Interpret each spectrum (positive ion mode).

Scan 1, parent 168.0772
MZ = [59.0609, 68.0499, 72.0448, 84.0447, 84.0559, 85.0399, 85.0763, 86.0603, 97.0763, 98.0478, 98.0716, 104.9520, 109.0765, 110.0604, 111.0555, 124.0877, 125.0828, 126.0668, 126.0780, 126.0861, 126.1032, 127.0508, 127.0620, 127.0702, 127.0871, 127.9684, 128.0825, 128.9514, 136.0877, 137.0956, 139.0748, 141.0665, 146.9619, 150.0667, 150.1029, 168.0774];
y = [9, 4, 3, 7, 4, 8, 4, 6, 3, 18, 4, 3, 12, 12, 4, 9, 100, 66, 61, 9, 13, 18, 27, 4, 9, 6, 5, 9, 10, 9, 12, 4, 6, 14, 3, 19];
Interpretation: Likely formula C7H9N3O2 ([M+H]+, ion C7H10N3O2+). Retention time: 457 s.

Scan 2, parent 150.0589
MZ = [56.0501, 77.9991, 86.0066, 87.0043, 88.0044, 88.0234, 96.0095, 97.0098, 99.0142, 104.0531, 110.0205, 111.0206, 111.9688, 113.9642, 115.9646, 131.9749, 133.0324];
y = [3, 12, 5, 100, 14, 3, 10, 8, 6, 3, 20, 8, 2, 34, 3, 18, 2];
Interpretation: The ion is C5H12NO2S+. Much of the strong signal is not assigned to this ion. Retention time: 475 s.

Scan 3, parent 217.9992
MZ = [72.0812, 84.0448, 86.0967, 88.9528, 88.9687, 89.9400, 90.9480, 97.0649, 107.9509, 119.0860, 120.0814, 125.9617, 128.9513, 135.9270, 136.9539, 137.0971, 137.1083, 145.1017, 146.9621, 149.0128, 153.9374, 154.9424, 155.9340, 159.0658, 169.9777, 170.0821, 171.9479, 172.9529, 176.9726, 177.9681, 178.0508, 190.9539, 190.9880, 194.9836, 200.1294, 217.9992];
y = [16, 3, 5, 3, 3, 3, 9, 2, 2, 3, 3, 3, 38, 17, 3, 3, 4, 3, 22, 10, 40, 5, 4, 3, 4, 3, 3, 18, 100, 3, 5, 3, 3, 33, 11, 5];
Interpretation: Reads as inorganic or metal-containing ion. Retention time: 478 s.

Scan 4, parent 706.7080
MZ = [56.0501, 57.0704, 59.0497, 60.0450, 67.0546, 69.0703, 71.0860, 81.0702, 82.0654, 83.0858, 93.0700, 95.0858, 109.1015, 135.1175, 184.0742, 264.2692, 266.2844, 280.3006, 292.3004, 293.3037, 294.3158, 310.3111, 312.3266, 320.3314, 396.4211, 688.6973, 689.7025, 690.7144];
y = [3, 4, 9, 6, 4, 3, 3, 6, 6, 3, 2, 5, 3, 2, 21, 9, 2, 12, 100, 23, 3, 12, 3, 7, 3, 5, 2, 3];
label = ["", "", "C3H7O+", "C2H6NO+", "", "", "", "C6H9+", "C5H8N+", "", "", "C7H11+", "", "", "", "C18H34N+", "", "C19H38N+", "C20H38N+", "", "", "C20H40NO+", "", "C22H42N+", "", "C46H90NO2+ loss of H2O", "", ""]
Interpretation: Probably Cer 46:1;O2, C46H91NO3, as [M+H]+. Retention time: 430 s.

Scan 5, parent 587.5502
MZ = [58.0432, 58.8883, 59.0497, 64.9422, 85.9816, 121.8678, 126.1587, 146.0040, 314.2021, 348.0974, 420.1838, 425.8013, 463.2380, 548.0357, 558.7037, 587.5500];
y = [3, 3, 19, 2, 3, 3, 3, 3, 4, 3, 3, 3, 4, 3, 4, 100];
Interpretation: The ion is C36H72N2NaO2+. This ion alone may not settle the call. Retention time: 452 s.

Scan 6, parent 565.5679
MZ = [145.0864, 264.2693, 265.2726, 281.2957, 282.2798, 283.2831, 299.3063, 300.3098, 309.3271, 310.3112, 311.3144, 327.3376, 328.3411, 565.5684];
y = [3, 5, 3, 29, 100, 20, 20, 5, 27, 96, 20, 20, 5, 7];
label = ["", "C18H34N+", "", "C18H37N2+", "C18H36NO+", "", "C18H39N2O+", "", "C20H41N2+", "C20H40NO+", "", "C20H43N2O+", "", "precursor"]
Interpretation: [M+H]+ of C36H72N2O2; probably N-[2-(hexadecanoylamino)ethyl]octadecanamide, CCCCCCCCCCCCCCCCCC(=O)NCCNC(=O)CCCCCCCCCCCCCCC or a near isomer. Retention time: 456 s.
Candidates for C36H72N2O2 [M+H]+, with the chance of each: N-[2-(hexadecanoylamino)ethyl]octadecanamide, CCCCCCCCCCCCCCCCCC(=O)NCCNC(=O)CCCCCCCCCCCCCCC 73%; not listed 27%

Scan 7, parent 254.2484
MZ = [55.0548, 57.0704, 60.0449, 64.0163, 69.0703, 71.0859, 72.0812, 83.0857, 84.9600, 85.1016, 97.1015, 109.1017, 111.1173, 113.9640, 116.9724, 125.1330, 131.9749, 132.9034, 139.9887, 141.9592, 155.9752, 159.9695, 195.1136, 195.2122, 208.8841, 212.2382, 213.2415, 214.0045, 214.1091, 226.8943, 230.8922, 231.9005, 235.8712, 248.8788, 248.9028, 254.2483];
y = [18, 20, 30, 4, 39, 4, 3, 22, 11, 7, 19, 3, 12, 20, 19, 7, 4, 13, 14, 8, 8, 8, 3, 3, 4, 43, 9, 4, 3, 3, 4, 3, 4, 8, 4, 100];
label = ["C4H7+ loss of C12H25NO", "C4H9+ loss of C12H23NO", "C2H6NO+ loss of C14H26", "", "C5H9+ loss of C11H23NO", "C5H11+ loss of C11H21NO", "C4H10N+ loss of C12H22O", "C6H11+ loss of C10H21NO", "", "C6H13+ loss of C10H19NO", "C7H13+ loss of C9H19NO", "C8H13+ loss of C8H19NO", "C8H15+ loss of C8H17NO", "", "", "C9H17+ loss of C7H15NO", "", "", "", "", "", "", "", "C14H27+ loss of C2H5NO", "", "C14H30N+ loss of C2H2O", "", "", "", "", "", "", "", "", "", "precursor"]
Interpretation: Likely formula C16H31NO ([M+H]+, ion C16H32NO+). Retention time: 466 s.

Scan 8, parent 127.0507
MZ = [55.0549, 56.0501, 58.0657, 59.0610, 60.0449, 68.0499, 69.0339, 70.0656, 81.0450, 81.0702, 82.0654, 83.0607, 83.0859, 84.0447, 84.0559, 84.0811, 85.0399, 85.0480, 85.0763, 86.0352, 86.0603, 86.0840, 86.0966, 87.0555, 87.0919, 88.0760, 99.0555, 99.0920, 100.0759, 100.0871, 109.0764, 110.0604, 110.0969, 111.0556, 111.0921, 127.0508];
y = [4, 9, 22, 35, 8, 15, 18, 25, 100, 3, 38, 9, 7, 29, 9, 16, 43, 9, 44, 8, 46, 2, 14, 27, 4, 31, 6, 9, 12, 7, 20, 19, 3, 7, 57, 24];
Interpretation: Likely formula C5H6N2O2 ([M+H]+, ion C5H7N2O2+). Retention time: 400 s.

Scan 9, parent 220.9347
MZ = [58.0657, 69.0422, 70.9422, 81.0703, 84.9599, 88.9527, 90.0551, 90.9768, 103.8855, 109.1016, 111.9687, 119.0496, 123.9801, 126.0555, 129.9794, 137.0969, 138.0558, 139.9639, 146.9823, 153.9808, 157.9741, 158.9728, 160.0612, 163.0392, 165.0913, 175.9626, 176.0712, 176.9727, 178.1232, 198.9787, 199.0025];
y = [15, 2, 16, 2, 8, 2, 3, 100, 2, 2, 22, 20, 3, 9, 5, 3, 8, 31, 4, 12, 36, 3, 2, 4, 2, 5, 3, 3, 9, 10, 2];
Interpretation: Reads as inorganic or metal-containing ion. Retention time: 499 s.

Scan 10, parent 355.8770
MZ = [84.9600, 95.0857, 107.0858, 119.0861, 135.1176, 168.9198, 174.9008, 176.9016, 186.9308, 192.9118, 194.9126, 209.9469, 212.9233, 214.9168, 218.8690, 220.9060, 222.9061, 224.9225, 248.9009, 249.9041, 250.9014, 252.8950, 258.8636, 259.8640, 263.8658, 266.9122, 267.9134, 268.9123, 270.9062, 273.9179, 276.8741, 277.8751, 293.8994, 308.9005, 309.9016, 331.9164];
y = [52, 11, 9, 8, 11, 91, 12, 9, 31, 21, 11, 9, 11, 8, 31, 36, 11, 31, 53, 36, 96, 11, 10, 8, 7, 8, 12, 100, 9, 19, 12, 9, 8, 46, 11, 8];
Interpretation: Reads as inorganic or metal-containing ion. Retention time: 471 s.

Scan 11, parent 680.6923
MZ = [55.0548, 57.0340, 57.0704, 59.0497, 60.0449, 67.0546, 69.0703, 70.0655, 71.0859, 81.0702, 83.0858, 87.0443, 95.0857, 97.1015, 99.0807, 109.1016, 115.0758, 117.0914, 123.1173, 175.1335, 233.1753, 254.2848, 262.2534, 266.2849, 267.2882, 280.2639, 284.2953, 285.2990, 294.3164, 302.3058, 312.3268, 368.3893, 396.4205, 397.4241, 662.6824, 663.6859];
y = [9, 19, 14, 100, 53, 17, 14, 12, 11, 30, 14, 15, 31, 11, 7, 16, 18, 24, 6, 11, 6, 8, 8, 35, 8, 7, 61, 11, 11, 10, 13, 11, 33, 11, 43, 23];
label = ["C4H7+", "C3H5O+", "C4H9+", "C3H7O+", "C2H6NO+", "C5H7+", "C5H9+", "C4H8N+", "C5H11+", "C6H9+", "C6H11+", "C4H7O2+", "C7H11+", "C7H13+", "C6H11O+", "C8H13+", "C6H11O2+", "C6H13O2+", "C9H15+", "C9H19O3+", "", "C17H36N+", "C18H32N+", "C18H36N+", "", "C18H34NO+", "C18H38NO+", "", "C20H40N+", "C18H40NO2+", "C20H42NO+", "C24H50NO+", "C26H54NO+", "", "C44H88NO2+ loss of H2O", ""]
Interpretation: Tentatively the lipid Cer 44:0;O2 (C44H89NO3, [M+H]+). Retention time: 437 s.

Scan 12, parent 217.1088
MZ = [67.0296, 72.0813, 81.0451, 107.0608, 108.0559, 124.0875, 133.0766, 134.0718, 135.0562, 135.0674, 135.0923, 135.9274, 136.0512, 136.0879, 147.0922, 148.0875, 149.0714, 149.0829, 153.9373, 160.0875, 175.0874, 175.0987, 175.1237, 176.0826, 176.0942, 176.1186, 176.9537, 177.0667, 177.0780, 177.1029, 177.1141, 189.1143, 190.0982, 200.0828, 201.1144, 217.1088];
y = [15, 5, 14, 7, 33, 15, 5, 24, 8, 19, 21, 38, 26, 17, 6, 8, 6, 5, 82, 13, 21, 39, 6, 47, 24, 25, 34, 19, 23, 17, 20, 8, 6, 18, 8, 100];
label = ["C3H3N2+ loss of C8H10N2O", "", "C4H5N2+ loss of C7H8N2O", "C6H7N2+ loss of C5H6N2O", "C5H6N3+ loss of C6H7NO", "C6H10N3+ loss of C5H3NO", "C8H9N2+ loss of C3H4N2O", "C7H8N3+ loss of C4H5NO", "C7H7N2O+ loss of C4H6N2", "C6H7N4+ loss of C5H6O", "C8H11N2+ loss of C3H2N2O", "", "C6H6N3O+ loss of C5H7N", "C7H10N3+ loss of C4H3NO", "C9H11N2+ loss of C2H2N2O", "C8H10N3+ loss of C3H3NO", "C8H9N2O+ loss of C3H4N2", "C7H9N4+ loss of C4H4O", "", "C9H10N3+ loss of C2H3NO", "C10H11N2O+ loss of CH2N2", "C9H11N4+ loss of C2H2O", "", "C9H10N3O+ loss of C2H3N", "C10H12N2O+•", "", "", "", "C8H9N4O+ loss of C3H4", "C10H13N2O+ loss of CN2", "", "C10H13N4+ loss of CO", "C10H12N3O+ loss of HCN", "C11H10N3O+ loss of NH3", "", "precursor"]
Interpretation: The ion is C11H13N4O+. This ion alone may not settle the call. Retention time: 447 s.

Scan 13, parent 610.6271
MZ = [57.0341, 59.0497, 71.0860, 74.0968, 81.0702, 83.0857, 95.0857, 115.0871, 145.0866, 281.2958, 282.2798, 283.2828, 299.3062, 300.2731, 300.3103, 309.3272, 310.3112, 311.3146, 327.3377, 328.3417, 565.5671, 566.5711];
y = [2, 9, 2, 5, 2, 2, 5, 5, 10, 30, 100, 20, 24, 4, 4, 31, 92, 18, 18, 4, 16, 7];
label = ["", "C3H7O+", "", "C4H12N+", "", "", "C7H11+", "C5H11N2O+", "", "C18H37N2+", "C18H36NO+", "", "C18H39N2O+", "", "", "C20H41N2+", "C20H40NO+", "", "C20H43N2O+", "", "C36H73N2O2+ loss of C2H7N", ""]
Interpretation: Tentative composition C38H80N3O2+. This ion alone may not settle the call. Retention time: 399 s.

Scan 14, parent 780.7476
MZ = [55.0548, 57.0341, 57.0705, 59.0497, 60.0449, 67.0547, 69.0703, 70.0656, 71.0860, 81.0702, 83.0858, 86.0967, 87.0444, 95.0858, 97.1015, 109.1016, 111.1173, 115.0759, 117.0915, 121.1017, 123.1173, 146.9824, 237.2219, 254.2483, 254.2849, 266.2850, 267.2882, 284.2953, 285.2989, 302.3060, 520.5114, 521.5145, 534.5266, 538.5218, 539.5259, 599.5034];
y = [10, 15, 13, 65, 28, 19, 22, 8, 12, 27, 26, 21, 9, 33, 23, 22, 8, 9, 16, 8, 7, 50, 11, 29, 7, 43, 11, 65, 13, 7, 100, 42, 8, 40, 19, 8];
label = ["C4H7+", "C3H5O+", "C4H9+", "C3H7O+", "C2H6NO+", "C5H7+", "C5H9+", "C4H8N+", "C5H11+", "C6H9+", "C6H11+", "C5H12N+", "C4H7O2+", "C7H11+", "C7H13+", "C8H13+", "C8H15+", "C6H11O2+", "C6H13O2+", "C9H13+", "C9H15+", "", "C16H29O+", "C16H32NO+", "C17H36N+", "C18H36N+", "", "C18H38NO+", "", "C18H40NO2+", "C34H66NO2+", "", "C35H68NO2+", "C34H68NO3+", "", ""]
Interpretation: [M+H]+ of C49H97NO5; a weak lead is CCCCCCCCCCCCCCCC(O)C(CO)NC(=O)CC(CCCCCCCCCCCCC)OC(=O)CCCCCCCCCCCCCC or something close to it. Retention time: 451 s.
Candidates for C49H97NO5 [M+H]+, with the chance of each: CCCCCCCCCCCCCCCC(O)C(CO)NC(=O)CC(CCCCCCCCCCCCC)OC(=O)CCCCCCCCCCCCCC 41%; not listed 59%

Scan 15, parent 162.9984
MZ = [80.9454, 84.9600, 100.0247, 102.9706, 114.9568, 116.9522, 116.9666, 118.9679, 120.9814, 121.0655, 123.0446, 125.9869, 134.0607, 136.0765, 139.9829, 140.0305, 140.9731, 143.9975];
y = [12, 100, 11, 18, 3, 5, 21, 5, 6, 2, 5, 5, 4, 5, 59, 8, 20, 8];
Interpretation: Reads as inorganic or metal-containing ion. Retention time: 484 s.

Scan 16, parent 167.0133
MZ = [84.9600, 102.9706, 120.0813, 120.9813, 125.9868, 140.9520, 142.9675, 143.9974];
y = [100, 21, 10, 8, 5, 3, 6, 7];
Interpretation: Likely calcium adduct ion: CaC5H7N2O2+. Retention time: 477 s.

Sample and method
Organism: Mus musculus
MS platform: Q-Exactive
Run details: material: feces; genotype: Apoe knockout
Dataset: ApoEKO IHC mousegut
MassIVE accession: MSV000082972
